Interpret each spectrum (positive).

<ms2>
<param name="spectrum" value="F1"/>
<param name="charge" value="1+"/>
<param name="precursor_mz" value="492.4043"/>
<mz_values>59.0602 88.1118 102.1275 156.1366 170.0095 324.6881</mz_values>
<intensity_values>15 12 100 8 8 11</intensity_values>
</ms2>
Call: Ion formula probably C30H54NO4+. (p = 0.65) The spectrum may be mixed. Observed at 5.2 min. Energy setting: 30.
Peak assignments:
102.1275 C6H16N+
88.1118 C5H14N+

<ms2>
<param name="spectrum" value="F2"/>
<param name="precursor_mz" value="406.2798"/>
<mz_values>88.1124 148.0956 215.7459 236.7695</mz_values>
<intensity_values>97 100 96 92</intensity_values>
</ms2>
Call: Ion formula probably C20H40NO7+. This scan alone may not settle the call. (p = 0.83) The spectrum may be mixed. Observed at 5.2 min. Energy setting: 30.
Peak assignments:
148.0956 C6H14NO3+
88.1124 C5H14N+

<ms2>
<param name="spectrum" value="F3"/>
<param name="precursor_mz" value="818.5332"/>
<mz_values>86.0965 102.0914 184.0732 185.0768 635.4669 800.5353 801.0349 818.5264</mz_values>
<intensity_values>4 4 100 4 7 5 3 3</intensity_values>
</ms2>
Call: Ion formula probably C46H77NO9P+. Another ion of the same compound would help confirm this. (p = 0.69). Observed at 5.2 min. Energy setting: 30.
Peak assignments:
818.5264 C46H77NO9P+ precursor
635.4669 C41H63O5+ (C5H14NO4P lost)
184.0732 C5H15NO4P+
102.0914 C5H12NO+

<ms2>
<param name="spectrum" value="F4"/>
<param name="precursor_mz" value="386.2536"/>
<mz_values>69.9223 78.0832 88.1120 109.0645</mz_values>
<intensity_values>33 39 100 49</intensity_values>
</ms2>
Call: Ion formula probably C20H36NO6+. (p = 0.54) The spectrum may be mixed. Observed at 5.2 min. Energy setting: 30.
Peak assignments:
109.0645 C7H9O+
88.1120 C5H14N+

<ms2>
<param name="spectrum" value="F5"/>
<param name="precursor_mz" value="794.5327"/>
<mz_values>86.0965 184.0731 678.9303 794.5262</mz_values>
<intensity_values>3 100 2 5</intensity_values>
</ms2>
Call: A weak lead: PC 36:6;O, C44H76NO9P, [M+H]+. (p = 0.65). Observed at 5.3 min. Energy setting: 30.
Peak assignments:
794.5262 C44H77NO9P+ precursor
184.0731 C5H15NO4P+

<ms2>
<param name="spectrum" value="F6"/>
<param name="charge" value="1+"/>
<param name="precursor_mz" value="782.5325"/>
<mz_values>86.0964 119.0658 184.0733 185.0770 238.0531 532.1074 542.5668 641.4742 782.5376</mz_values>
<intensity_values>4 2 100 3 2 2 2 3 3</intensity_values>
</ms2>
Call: Ion formula probably C43H77NO9P+. Observed at 5.2 min. Energy setting: 30.
Peak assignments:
782.5376 C43H77NO9P+ precursor
184.0733 C5H15NO4P+

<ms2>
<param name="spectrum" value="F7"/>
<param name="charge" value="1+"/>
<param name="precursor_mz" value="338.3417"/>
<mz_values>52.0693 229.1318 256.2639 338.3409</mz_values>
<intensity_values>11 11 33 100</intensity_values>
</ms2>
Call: Ion formula probably C22H44NO+. (p = 0.72) The spectrum may be mixed. Observed at 5.3 min. Energy setting: 30.
Peak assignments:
338.3409 C22H44NO+ precursor
256.2639 C16H34NO+ (C6H10 lost)

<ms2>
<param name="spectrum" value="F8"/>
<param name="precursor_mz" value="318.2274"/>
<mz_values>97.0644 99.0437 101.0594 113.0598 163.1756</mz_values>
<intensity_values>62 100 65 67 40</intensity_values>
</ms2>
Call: Ion formula probably C16H32NO5+. (p = 0.54) The spectrum may be mixed. Observed at 5.3 min. Energy setting: 30.
Peak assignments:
113.0598 C6H9O2+
101.0594 C5H9O2+
99.0437 C5H7O2+
97.0644 C6H9O+

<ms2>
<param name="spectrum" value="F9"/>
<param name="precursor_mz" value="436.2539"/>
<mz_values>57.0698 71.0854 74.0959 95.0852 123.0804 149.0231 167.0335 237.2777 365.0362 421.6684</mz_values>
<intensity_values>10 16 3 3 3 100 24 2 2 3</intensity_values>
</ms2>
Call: Fragments with one fitting formula: 71.0854 C5H11+, 57.0698 C4H9+. The spectrum may be mixed. Observed at 5.2 min. Energy setting: 30.

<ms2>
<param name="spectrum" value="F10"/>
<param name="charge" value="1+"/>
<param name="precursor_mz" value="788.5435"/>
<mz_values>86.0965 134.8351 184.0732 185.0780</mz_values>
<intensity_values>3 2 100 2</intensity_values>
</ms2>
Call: Likely the lipid PS 36:2 (C42H78NO10P, [M+H]+). (p = 0.84). Observed at 5.2 min. Energy setting: 30.
Peak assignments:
184.0732 C5H15NO4P+

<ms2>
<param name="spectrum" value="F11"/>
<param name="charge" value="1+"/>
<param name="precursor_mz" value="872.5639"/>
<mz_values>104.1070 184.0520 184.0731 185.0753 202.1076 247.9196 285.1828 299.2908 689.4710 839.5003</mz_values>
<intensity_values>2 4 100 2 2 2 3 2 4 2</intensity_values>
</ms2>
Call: Ion formula probably C46H83NO12P+. This scan alone may not settle the call. (p = 0.70). Observed at 5.2 min. Energy setting: 30.
Peak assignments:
184.0731 C5H15NO4P+

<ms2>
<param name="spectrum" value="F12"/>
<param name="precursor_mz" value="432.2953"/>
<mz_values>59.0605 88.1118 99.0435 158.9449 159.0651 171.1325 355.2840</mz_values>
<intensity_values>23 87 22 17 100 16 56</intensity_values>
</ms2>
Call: Tentative formulas, best first: C22H42NO7+ (score 0.88, explains 71%). If C22H42NO7+: peaks explained: 355.2840 C21H39O4+, 159.0651 C7H11O4+, 99.0435 C5H7O2+. The spectrum may be mixed. Observed at 5.2 min. Energy setting: 30.

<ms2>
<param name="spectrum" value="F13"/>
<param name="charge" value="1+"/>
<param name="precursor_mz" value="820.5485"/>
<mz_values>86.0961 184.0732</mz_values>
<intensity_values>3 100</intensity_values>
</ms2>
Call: Likely the lipid PC 38:7;O (C46H78NO9P, [M+H]+). (p = 0.89). Observed at 5.2 min. Energy setting: 30.
Peak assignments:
184.0732 C5H15NO4P+

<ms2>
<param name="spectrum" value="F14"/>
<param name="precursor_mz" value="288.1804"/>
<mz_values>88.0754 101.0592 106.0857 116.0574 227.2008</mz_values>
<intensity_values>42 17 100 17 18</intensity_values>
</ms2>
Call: Composition C14H26NO5+; not identified further. This scan alone may not settle the call. (p = 0.95) The spectrum may be mixed. Observed at 5.3 min. Energy setting: 30.
Peak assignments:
106.0857 C4H12NO2+ (C10H14O3 lost)
101.0592 C5H9O2+ (C9H17NO3 lost)
88.0754 C4H10NO+

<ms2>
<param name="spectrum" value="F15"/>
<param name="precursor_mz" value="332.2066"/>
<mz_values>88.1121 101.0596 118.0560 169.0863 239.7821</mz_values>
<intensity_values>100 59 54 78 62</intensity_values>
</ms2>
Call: Ion formula probably C16H30NO6+. (p = 0.89). Observed at 5.2 min. Energy setting: 30.
Peak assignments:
169.0863 C9H13O3+ (C7H17NO3 lost)
101.0596 C5H9O2+
88.1121 C5H14N+

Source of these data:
Sample origin: Caenorhabditis elegans
MS platform: Thermo Orbitrap ID-X Tribrid
Study design: Lipidomics of C. elegans comparing wild type, osm-8 null mutants and osm-8; ptr-23 double mutants grown under isotonic conditions. The study asks how skin-expressed osm-8 and ptr-23 alter lysosomal lipids such as BMP.
This injection: medium: NGM plates with OP50, 51 mM NaCl; genotype: wild type; method: positive mode lipidomics, C18; material: whole worms (day 1 adults); time: day 1 adult
Study: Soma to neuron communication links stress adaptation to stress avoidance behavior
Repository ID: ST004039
